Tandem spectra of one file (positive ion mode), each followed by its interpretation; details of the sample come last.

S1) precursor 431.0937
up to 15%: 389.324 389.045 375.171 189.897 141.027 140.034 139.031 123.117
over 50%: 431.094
Ion formula probably C19H20NaO10+. This scan alone may not settle the call. Elutes at 7.0 min.

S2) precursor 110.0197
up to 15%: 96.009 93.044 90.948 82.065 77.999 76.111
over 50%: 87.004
Likely magnesium adduct ion: MgC2H4N3O+. This scan alone may not settle the call. Elutes at 6.9 min.

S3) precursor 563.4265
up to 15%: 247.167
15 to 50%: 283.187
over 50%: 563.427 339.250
Ion formula probably C32H60NaO6+. Elutes at 6.9 min.
Fragment ions: m/z 283.187 C14H28NaO4+; m/z 339.250 C18H36NaO4+; m/z 563.427 C32H60NaO6+ (precursor)

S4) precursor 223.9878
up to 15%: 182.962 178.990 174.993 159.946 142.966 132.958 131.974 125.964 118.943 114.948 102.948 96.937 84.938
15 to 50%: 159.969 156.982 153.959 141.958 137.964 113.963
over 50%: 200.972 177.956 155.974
Likely inorganic or metal-containing ion. Elutes at 7.1 min.

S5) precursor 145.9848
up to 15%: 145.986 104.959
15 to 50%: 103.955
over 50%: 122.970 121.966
Likely inorganic or metal-containing ion. Elutes at 7.1 min.

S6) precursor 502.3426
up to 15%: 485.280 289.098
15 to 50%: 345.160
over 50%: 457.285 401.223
Mass differences fit C2H7N to 457.285. Candidate ion formulas, none certain: C30H49NO3P+ (80% of fragment height). Elutes at 7.0 min.

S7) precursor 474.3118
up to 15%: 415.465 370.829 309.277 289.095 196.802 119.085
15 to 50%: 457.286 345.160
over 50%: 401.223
Ion formula probably C28H45NO3P+. This scan alone may not settle the call. Elutes at 7.0 min.
Fragment ions: m/z 345.160 C20H26O3P+; m/z 401.223 C24H34O3P+; m/z 457.286 C28H42O3P+

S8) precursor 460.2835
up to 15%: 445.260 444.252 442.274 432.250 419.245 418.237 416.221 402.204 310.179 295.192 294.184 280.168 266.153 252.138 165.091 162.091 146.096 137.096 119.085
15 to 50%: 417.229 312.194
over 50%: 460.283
Ion formula probably C30H38NO3+. This scan alone may not settle the call. Elutes at 6.9 min.
Fragment ions: m/z 119.085 C9H11+; m/z 137.096 C9H13O+; m/z 146.096 C10H12N+; m/z 162.091 C10H12NO+; m/z 165.091 C10H13O2+; m/z 252.138 C17H18NO+; m/z 266.153 C18H20NO+; m/z 280.168 C19H22NO+; m/z 294.184 C20H24NO+; m/z 295.192 C20H25NO+•; m/z 310.179 C20H24NO2+; m/z 312.194 C20H26NO2+; m/z 402.204 C26H28NO3+; m/z 416.221 C27H30NO3+; m/z 417.229 C27H31NO3+•; m/z 418.237 C27H32NO3+; m/z 442.274 C30H36NO2+; m/z 444.252 C29H34NO3+; m/z 445.260 C29H35NO3+•; m/z 460.283 C30H38NO3+ (precursor)

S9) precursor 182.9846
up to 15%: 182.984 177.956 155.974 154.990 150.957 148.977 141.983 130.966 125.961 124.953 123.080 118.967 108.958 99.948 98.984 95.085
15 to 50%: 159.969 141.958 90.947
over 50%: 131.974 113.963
Likely inorganic or metal-containing ion. Elutes at 7.2 min.

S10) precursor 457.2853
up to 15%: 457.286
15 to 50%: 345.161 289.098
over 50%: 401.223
Ion C28H42O3P+, likely [M+H]+ of C28H41O3P; structure open. Elutes at 7.0 min.
Fragment ions: m/z 289.098 C16H18O3P+; m/z 345.161 C20H26O3P+; m/z 401.223 C24H34O3P+; m/z 457.286 C28H42O3P+ (precursor)
Candidates for C28H41O3P [M+H]+, with the chance of each: CC(C)(C)c1cc(C(C)(C)C)c2op(O)oc3c(C(C)(C)C)cc(C(C)(C)C)cc3c2c1 0.27; other 0.73

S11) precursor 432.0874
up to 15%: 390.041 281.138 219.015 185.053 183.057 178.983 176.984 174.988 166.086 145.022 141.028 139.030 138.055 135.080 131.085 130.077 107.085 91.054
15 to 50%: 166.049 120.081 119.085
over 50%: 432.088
Mass differences fit C3H6 to 390.041. Low-mass fragments fit 135.080 C9H11O+, 131.085 C10H11+, 120.081 C8H10N+, 119.085 C9H11+, 91.054 C7H7+. Elutes at 7.0 min.

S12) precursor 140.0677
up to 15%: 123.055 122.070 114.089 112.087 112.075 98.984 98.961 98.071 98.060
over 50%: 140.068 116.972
Likely inorganic or metal-containing ion. This scan alone may not settle the call. Elutes at 7.1 min.

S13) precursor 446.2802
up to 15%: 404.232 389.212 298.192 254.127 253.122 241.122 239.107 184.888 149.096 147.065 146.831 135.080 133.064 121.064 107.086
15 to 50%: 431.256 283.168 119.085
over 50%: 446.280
[M]+ of C27H41ClNO2; best candidate, uncertain: Strepthonium A, CC(C)(C)CC(C)(C)c1ccc(OCCOCC[N+](C)(C)Cc2ccccc2)c(Cl)c1. This scan alone may not settle the call. Elutes at 7.0 min.
Fragment ions: m/z 107.086 C8H11+; m/z 119.085 C9H11+; m/z 121.064 C8H9O+; m/z 133.064 C9H9O+; m/z 135.080 C9H11O+; m/z 149.096 C10H13O+; m/z 239.107 C13H18ClNO+•; m/z 241.122 C16H17O2+; m/z 283.168 C19H23O2+; m/z 298.192 C17H29ClNO+; m/z 389.212 C23H32ClNO2+•; m/z 431.256 C26H38ClNO2+•; m/z 446.280 C27H41ClNO2+ (precursor)
Candidates for C27H41ClNO2 [M]+, with the chance of each: Strepthonium A, CC(C)(C)CC(C)(C)c1ccc(OCCOCC[N+](C)(C)Cc2ccccc2)c(Cl)c1 0.58; other 0.42

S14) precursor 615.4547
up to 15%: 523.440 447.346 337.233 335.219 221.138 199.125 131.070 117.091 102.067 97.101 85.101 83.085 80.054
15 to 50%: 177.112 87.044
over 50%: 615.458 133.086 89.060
Ion formula probably C36H64NaO6+. This scan alone may not settle the call. Elutes at 7.2 min.
Fragment ions: m/z 85.101 C6H13+; m/z 87.044 C4H7O2+; m/z 97.101 C7H13+; m/z 117.091 C6H13O2+; m/z 131.070 C6H11O3+; m/z 335.219 C18H32NaO4+; m/z 337.233 C18H34NaO4+; m/z 615.458 C36H64NaO6+ (precursor)

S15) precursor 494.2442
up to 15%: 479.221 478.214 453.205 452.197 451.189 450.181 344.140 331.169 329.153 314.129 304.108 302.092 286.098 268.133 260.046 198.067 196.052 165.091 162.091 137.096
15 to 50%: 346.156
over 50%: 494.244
Mass differences fit C3H6 to 452.197. Low-mass fragments fit 137.096 C9H13O+. Candidate ion formulas, none certain: C29H37NO4P+ (100% of fragment height). Elutes at 6.9 min.

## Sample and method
Organism or sample type: Homo sapiens
Acquired on: Q Exactive
Preparation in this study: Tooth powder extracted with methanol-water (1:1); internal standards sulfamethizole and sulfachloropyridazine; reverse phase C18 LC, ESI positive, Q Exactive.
Sample metadata: clinical group: no disease reported; material: tooth powder; method: C18 reverse phase, ESI positive, Q Exactive; extract: methanol-water (1:1)
Study: phase2 1000 teeth
Tags: Teeth, Stains
